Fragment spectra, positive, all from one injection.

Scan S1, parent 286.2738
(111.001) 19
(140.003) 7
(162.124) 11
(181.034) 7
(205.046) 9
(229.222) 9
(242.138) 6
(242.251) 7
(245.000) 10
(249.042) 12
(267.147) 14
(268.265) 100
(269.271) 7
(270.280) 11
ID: Mass differences fit H2O to 268.265. Formula candidates: C17H36NO2+ (score 0.86, explains 31%). Top candidate: [M+H]+ of C17H35NO2. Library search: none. Retention 6.2 min.

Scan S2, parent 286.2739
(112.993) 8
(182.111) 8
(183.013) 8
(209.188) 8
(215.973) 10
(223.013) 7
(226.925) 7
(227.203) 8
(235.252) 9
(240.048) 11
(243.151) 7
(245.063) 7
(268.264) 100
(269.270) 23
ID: Mass differences fit H2O to 268.264. Formula candidates: C17H36NO2+ (score 0.42, explains 25%). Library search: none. Retention 6.2 min.

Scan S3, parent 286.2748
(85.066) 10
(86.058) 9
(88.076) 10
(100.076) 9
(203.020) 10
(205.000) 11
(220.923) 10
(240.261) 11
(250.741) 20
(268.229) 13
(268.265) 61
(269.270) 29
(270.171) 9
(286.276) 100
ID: Mass differences fit H2O to 268.265. Tentative composition C17H36NO2+. Retention 6.2 min.

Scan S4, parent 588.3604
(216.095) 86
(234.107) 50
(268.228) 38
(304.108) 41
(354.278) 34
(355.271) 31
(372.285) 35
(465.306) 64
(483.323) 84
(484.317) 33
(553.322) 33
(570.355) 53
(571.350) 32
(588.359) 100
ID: Mass differences fit H2O + NH3 to 553.322. Ion C27H50N5O9+, likely [M+H]+ of C27H49N5O9; structure open. Retention 6.2 min.
Ranked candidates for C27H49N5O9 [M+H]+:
CCCCCCCCCCCCCC(=O)NCC(=O)NC(CO)C(=O)NC(CCC(N)=O)C(=O)NC(CO)C(=O)O (in silico) (0.10)
other (0.90)

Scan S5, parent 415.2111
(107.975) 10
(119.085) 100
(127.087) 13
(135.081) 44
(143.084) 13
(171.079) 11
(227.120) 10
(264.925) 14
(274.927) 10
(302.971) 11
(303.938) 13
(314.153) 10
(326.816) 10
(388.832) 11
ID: Tentative composition C24H31O6+. Retention 6.2 min.
Ranked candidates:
Dimethyldibenzylidene sorbitol, Cc1ccc(C2OC3COC(c4ccc(C)c(C)c4)OC3C(C(O)CO)O2)cc1C as [M+H]+ (0.21)
CCc1ccc(C2OC3COC(c4ccc(CC)cc4)OC3C(C(O)CO)O2)cc1 as [M+H]+ (0.16)
Schizandrin, COc1cc2c(c(OC)c1OC)-c1c(cc(OC)c(OC)c1OC)CC(C)(O)C(C)C2 as [M+H-H2O]+ (0.06)
other (0.57)

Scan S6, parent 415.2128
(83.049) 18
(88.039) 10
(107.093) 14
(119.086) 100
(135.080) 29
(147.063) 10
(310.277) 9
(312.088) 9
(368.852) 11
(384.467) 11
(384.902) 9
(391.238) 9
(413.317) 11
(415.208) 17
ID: Tentative composition C24H31O6+. Retention 6.3 min.
Ranked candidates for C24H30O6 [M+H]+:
Dimethyldibenzylidene sorbitol, Cc1ccc(C2OC3COC(c4ccc(C)c(C)c4)OC3C(C(O)CO)O2)cc1C (0.07)
CCc1ccc(C2OC3COC(c4ccc(CC)cc4)OC3C(C(O)CO)O2)cc1 (0.03)
other (0.90)

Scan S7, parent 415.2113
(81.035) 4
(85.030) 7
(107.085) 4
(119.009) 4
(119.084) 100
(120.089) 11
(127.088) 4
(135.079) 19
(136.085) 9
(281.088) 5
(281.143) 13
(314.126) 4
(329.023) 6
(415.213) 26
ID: Ion C24H31O6+, likely [M+H]+ of C24H30O6; structure open. Retention 6.3 min.

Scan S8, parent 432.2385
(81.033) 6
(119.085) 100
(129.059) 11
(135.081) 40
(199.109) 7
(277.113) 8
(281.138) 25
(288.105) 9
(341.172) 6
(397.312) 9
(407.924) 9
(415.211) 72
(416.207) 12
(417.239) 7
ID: Mass differences fit NH3 to 415.211. Tentative composition C24H34NO6+. This ion alone may not settle the call. Retention 6.3 min.

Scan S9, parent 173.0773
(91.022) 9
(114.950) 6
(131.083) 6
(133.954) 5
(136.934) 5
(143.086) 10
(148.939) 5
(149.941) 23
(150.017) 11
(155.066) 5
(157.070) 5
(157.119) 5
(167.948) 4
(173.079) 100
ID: Mass differences fit H2O to 155.066. No formula scored well. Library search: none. Retention 6.4 min.

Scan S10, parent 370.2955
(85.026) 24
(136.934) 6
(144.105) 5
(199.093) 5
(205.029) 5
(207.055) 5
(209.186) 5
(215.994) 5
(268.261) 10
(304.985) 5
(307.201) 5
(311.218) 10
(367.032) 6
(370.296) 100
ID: Tentative composition C21H40NO4+. Retention 6.4 min.

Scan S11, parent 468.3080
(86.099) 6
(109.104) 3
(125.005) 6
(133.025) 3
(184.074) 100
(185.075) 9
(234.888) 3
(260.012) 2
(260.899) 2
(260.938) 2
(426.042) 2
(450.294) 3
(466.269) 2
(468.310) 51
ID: Ion formula C22H47NO7P+; adduct and structure open. Likely class: Glycerophospholipids. This scan alone may not settle the call. Retention 6.4 min.

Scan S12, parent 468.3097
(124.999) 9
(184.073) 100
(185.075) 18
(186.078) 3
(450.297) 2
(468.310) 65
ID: Ion formula C22H47NO7P+; adduct and structure open. Likely class: Glycerophospholipids. This scan alone may not settle the call. Retention 6.4 min.

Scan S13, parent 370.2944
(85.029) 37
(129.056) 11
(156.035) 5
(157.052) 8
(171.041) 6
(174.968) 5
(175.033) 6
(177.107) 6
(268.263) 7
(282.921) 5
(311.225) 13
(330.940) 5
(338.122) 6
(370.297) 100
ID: Ion formula C21H40NO4+; adduct and structure open. Retention 6.4 min.

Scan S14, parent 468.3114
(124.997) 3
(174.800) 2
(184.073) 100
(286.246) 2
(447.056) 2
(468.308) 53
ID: Tentative composition C22H47NO7P+. This scan alone may not settle the call. Retention 6.4 min.

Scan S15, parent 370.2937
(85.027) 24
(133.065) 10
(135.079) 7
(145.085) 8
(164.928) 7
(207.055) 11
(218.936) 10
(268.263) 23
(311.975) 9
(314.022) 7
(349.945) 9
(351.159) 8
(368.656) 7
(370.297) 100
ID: Tentative composition C21H40NO4+. Retention 6.4 min.

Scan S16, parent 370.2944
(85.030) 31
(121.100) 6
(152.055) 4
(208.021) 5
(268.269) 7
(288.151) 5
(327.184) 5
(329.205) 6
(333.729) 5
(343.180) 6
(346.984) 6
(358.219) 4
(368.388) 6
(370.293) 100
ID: Tentative composition C21H40NO4+. Retention 6.5 min.

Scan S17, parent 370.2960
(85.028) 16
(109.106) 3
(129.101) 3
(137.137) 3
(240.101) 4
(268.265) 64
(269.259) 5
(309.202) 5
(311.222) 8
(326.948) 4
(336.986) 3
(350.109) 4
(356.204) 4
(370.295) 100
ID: Mass differences fit C3H9N to 311.222. Tentative composition C21H40NO4+. Retention 6.5 min.

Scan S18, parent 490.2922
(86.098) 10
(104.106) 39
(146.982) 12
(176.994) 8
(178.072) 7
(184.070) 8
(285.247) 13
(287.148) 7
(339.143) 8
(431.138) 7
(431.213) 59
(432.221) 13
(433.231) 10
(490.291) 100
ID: Tentative composition C22H46NNaO7P+. Retention 6.6 min.

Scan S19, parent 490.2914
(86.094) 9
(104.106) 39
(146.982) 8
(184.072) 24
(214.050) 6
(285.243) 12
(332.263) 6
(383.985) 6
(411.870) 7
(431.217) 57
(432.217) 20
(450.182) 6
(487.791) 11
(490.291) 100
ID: Mass differences fit C3H9N to 431.217. A weak lead: LPC 14:0, C22H46NO7P, [M+Na]+. Retention 6.6 min.

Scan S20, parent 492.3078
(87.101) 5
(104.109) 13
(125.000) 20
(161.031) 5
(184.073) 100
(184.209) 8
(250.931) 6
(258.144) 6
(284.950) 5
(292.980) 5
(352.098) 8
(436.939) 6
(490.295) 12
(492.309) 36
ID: Likely the lipid LPC 16:2 (C24H46NO7P, [M+H]+). Retention 6.7 min.

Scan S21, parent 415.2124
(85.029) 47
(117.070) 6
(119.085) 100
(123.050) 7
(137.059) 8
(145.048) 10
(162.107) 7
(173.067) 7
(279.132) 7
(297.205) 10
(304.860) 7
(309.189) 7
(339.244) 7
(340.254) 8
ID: Ion C24H31O6+, likely [M+H]+ of C24H30O6; structure open. This scan alone may not settle the call. Retention 6.9 min.

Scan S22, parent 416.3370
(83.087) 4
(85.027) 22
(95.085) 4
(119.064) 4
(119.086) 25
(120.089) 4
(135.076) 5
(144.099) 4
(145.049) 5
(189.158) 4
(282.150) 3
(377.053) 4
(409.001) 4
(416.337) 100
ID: Tentative composition C23H46NO5+. Retention 6.9 min.

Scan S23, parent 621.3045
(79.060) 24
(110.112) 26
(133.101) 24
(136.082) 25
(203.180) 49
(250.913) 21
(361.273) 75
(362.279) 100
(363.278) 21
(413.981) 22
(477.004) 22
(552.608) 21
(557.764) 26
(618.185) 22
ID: Tentative composition C29H50O12P+. This scan alone may not settle the call. Some main peaks are unassigned, so the spectrum may be mixed. Retention 6.9 min.

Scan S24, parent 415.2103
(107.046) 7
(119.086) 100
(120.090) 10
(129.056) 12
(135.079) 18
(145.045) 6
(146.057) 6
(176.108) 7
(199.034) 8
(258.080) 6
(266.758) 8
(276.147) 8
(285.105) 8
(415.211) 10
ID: Ion C24H31O6+, likely [M+H]+ of C24H30O6; structure open. Retention 7.0 min.

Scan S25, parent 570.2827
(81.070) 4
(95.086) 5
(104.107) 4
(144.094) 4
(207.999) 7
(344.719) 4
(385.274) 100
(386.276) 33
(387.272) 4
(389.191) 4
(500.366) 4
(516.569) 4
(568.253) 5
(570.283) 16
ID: Tentative composition C28H45NO9P+. Likely class: Glycerophospholipids. Retention 7.0 min.

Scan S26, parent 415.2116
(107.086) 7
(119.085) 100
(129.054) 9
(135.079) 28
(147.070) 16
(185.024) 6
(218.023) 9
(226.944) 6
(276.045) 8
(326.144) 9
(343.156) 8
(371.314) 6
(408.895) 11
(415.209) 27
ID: Ion C24H31O6+, likely [M+H]+ of C24H30O6; structure open. Retention 7.0 min.
Ranked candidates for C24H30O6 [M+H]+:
Dimethyldibenzylidene sorbitol, Cc1ccc(C2OC3COC(c4ccc(C)c(C)c4)OC3C(C(O)CO)O2)cc1C (0.14)
CCc1ccc(C2OC3COC(c4ccc(CC)cc4)OC3C(C(O)CO)O2)cc1 (0.06)
Cc1ccc(C)c(C2OC3COC(c4cc(C)ccc4C)OC3C(C(O)CO)O2)c1 (0.04)
Cc1cc(C)cc(C2OC3COC(c4cc(C)cc(C)c4)OC3C(C(O)CO)O2)c1 (0.04)
other (0.72)

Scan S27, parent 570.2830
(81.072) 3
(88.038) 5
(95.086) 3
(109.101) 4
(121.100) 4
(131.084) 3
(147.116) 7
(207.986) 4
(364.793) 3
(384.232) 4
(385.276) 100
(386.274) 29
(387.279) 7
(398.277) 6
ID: Tentative composition C28H45NO9P+. Likely class: Glycerophospholipids. Retention 7.0 min.

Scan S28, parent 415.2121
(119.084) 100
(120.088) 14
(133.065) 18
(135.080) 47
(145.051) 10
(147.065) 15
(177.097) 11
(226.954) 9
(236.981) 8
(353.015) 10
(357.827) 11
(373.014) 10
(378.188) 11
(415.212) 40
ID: Ion C24H31O6+, likely [M+H]+ of C24H30O6; structure open. Retention 7.0 min.

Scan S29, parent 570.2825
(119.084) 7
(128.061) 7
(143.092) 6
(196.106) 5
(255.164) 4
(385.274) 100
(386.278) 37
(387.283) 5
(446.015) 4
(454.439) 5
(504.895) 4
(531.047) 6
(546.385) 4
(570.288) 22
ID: Tentative composition C28H45NO9P+. Likely class: Glycerophospholipids. Retention 7.0 min.

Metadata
Mass spectrometer: maXis
Sample metadata: run type: pooled QC
Data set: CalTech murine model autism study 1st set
